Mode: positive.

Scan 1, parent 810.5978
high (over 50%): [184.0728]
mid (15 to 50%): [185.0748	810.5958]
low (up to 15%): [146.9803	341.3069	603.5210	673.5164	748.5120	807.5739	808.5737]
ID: C46H85NO8P+; most likely C46H84NO8P as [M+H]+. No structure assigned. Likely class: Glycerophospholipids. tR 13.9 min.

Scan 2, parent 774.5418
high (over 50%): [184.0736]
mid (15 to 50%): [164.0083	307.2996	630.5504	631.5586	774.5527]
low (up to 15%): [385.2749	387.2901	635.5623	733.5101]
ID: Best ion formula, uncertain: C43H78NNaO7P+. Likely class: Glycerophospholipids. This ion alone may not settle the call. tR 13.9 min.
Annotated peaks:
  307.2996 = C21H39O+
  164.0083 = C2H8NNaO4P+

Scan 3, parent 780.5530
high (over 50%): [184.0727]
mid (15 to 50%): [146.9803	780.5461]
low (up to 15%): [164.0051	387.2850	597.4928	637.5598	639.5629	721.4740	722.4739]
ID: C44H79NO8P+; most likely C44H78NO8P as [M+H]+. No structure assigned. Likely class: Glycerophospholipids. tR 13.9 min.
Annotated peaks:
  780.5461 = C44H79NO8P+ (precursor)
  722.4739 = C40H69NO8P+ (loss of C4H10)
  721.4740 = C41H70O8P+ (loss of C3H9N)
  387.2850 = C25H39O3+

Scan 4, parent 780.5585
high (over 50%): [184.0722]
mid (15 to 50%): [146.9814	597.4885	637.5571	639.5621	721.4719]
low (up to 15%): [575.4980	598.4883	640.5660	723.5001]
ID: C44H79NO8P+; most likely C44H78NO8P as [M+H]+. No structure assigned. Likely class: Glycerophospholipids. This scan alone may not settle the call. tR 14.0 min.
Annotated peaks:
  721.4719 = C41H70O8P+ (loss of C3H9N)
  637.5571 = C43H73O3+
  598.4883 = C35H69NO4P+
  575.4980 = C37H67O4+

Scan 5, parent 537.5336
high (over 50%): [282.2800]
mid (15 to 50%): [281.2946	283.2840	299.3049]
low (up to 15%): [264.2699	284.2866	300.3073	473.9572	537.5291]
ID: Best ion formula, uncertain: C34H69N2O2+. This scan alone may not settle the call. tR 14.0 min.

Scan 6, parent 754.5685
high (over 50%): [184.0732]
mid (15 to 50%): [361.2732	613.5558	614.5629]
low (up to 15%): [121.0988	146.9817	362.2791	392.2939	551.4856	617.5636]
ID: Best ion formula, uncertain: C43H81NO7P+. This scan alone may not settle the call. tR 14.0 min.
Annotated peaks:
  614.5629 = C37H77NO3P+
  613.5558 = C41H73O3+
  392.2939 = C27H38NO+
  361.2732 = C23H37O3+

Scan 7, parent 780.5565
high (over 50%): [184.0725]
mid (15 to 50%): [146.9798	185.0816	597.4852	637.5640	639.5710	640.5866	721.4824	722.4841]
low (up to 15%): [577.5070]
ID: A weak lead: PC 36:5, C44H78NO8P, [M+H]+. tR 14.1 min.
Annotated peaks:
  722.4841 = C41H71O8P+•
  721.4824 = C41H70O8P+ (loss of C3H9N)
  639.5710 = C43H75O3+

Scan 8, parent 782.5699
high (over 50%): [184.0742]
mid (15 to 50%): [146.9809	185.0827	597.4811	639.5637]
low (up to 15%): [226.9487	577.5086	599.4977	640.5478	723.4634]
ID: Likely the lipid PC 36:4 (C44H80NO8P, [M+H]+). tR 14.1 min.
Annotated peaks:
  599.4977 = C39H67O4+
  185.0827 = C12H11NO+•

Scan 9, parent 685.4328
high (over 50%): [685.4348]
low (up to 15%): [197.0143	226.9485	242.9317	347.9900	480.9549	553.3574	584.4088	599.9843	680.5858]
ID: Composition C42H63NaO4P+; not identified further. This ion alone may not settle the call. tR 14.8 min.

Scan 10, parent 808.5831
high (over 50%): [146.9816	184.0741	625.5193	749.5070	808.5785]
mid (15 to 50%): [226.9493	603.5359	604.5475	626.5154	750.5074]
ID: A weak lead: PC 36:2, C44H84NO8P, [M+Na]+. tR 16.3 min.
Annotated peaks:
  808.5785 = C44H84NNaO8P+ (precursor)
  749.5070 = C41H75NaO8P+ (loss of C3H9N)
  625.5193 = C41H69O4+
  146.9816 = C2H5NaO4P+

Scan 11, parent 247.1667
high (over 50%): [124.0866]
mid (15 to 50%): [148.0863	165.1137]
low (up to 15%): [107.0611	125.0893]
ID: Best ion formula, uncertain: C12H19N6+. tR 16.3 min.
Annotated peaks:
  165.1137 = C8H13N4+ (loss of C4H6N2)
  148.0863 = C8H10N3+ (loss of C4H9N3)
  124.0866 = C6H10N3+
  107.0611 = C6H7N2+

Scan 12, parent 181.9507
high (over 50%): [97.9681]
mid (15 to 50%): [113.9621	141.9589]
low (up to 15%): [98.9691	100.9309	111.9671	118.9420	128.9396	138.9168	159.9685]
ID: Likely inorganic or metal-containing ion. tR 16.7 min.

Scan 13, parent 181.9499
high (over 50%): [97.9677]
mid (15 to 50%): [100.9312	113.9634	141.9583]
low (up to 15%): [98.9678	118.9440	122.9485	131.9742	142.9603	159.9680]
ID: Likely inorganic or metal-containing ion. tR 16.9 min.

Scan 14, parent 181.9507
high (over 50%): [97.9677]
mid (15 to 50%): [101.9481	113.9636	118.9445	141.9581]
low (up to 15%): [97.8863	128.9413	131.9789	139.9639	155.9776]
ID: Likely inorganic or metal-containing ion. This scan alone may not settle the call. tR 17.0 min.

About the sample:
Species: Mus musculus
Acquired on: maXis
Preparation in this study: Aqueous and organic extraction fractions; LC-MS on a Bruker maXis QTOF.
Extract: aqueous
Project: Mouse dataset
